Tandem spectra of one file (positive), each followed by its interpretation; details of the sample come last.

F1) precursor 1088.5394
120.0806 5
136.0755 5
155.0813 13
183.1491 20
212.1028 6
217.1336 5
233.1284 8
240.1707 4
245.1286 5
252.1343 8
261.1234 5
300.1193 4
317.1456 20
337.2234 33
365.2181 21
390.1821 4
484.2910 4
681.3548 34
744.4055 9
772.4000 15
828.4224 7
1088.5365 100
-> Low-mass fragments fit 155.0813 C7H11N2O2+, 136.0755 C8H10NO+, 120.0806 C8H10N+. tR 4.6 min.

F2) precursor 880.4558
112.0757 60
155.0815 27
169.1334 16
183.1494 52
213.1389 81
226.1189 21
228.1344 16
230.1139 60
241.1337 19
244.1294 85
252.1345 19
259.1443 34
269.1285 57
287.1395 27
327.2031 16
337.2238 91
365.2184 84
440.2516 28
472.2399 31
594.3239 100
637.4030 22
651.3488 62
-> Low-mass fragments fit 169.1334 C9H17N2O+, 155.0815 C7H11N2O2+, 112.0757 C6H10NO+. tR 4.6 min.

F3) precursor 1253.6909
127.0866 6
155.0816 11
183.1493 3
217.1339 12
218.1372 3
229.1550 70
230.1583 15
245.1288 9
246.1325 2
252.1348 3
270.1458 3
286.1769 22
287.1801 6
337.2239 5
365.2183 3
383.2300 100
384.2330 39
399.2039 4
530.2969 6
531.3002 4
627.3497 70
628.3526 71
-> [2M+H]+ of C32H46N6O7; a weak lead is Isoleucine, L-prolyl-phenylalanyl-prolylglycyl-prolyl-, CCC(C)C(NC(=O)C1CCCN1C(=O)CNC(=O)C1CCCN1C(=O)C(Cc1ccccc1)NC(=O)C1CCCN1)C(=O)O or something close to it. Likely class: Polypeptides. This ion alone may not settle the call. tR 4.6 min.
Peak formulas, by exact mass: 127.0866 = C6H11N2O+; 155.0816 = C7H11N2O2+; 217.1339 = C13H17N2O+; 229.1550 = C11H21N2O3+; 245.1288 = C14H17N2O2+; 337.2239 = C17H29N4O3+

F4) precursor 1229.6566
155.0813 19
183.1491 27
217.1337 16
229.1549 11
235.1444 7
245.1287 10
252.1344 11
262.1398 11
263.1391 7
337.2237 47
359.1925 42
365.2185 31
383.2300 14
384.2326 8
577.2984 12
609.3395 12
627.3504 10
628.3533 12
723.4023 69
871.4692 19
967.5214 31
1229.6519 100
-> Low-mass fragments fit 155.0813 C7H11N2O2+. tR 4.6 min.

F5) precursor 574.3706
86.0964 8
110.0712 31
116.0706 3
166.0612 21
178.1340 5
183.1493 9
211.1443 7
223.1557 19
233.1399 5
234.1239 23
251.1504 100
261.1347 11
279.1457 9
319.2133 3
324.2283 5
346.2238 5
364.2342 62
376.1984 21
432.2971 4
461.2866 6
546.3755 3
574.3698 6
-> Likely formula C29H47N7O5 ([M+H]+, ion C29H48N7O5+). Likely class: Carboxylic acids and derivatives. tR 4.6 min.
Peak formulas, by exact mass: 86.0964 = C5H12N+; 110.0712 = C5H8N3+; 166.0612 = C7H8N3O2+; 178.1340 = C10H16N3+; 183.1493 = C10H19N2O+; 211.1443 = C11H19N2O2+; 223.1557 = C11H19N4O+; 233.1399 = C12H17N4O+; 234.1239 = C12H16N3O2+; 251.1504 = C12H19N4O2+; 261.1347 = C13H17N4O2+; 279.1457 = C13H19N4O3+; 324.2283 = C17H30N3O3+; 346.2238 = C18H28N5O2+; 364.2342 = C18H30N5O3+; 376.1984 = C18H26N5O4+; 461.2866 = C23H37N6O4+; 574.3698 = C29H48N7O5+ precursor

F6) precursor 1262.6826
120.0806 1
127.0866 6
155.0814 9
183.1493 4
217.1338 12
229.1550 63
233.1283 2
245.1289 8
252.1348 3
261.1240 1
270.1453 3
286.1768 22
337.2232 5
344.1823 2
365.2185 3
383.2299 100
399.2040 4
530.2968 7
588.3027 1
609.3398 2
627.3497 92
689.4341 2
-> Low-mass fragments fit 155.0814 C7H11N2O2+, 127.0866 C6H11N2O+. tR 4.6 min.

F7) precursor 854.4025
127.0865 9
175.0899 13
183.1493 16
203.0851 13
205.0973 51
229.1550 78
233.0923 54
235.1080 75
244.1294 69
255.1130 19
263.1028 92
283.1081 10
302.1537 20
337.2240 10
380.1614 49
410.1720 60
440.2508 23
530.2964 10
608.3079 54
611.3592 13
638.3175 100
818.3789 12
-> Losses from the precursor: 2 H2O to 818.3789. Low-mass fragments fit 127.0865 C6H11N2O+. tR 4.6 min.

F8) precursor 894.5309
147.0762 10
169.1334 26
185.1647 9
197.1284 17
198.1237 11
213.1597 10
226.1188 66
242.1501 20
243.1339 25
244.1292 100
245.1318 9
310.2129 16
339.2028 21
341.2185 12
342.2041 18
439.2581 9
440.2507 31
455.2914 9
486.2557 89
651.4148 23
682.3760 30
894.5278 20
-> Best ion formula, uncertain: C42H72N9O12+. This ion alone may not settle the call. tR 4.6 min.
Peak formulas, by exact mass: 147.0762 = C5H11N2O3+; 169.1334 = C9H17N2O+; 185.1647 = C10H21N2O+; 197.1284 = C10H17N2O2+; 198.1237 = C9H16N3O2+; 213.1597 = C11H21N2O2+; 226.1188 = C10H16N3O3+; 242.1501 = C11H20N3O3+; 243.1339 = C11H19N2O4+; 244.1292 = C10H18N3O4+; 310.2129 = C16H28N3O3+; 342.2041 = C17H24N7O+; 682.3760 = C31H52N7O10+; 894.5278 = C42H72N9O12+ precursor

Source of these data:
Source: Escherichia coli
Mass spectrometer: Orbitrap ID-X
Study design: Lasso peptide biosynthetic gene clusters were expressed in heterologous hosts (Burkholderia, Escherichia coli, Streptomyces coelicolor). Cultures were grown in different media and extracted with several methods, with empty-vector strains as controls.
Method: Orbitrap ID-X LC-MS/MS
Medium: LB
Extract: XAD resin
Title: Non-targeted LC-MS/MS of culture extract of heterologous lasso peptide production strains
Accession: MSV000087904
